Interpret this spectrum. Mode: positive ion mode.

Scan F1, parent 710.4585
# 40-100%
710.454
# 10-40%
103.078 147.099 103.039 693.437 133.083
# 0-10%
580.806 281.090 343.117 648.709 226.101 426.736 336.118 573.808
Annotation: Ion formula probably C31H68NO16+. This scan alone may not settle the call. tR 3.4 min.

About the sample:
Source: Homo sapiens
Acquired on: maXis
Study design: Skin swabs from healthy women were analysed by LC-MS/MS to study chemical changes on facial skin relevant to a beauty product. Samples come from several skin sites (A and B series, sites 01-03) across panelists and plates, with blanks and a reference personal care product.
Sample metadata: extract: ethanol-water 1:1; material: facial skin swab; clinical group: healthy; method: C18 reverse phase, ESI positive, maXis
Project: Shiseido skin samples
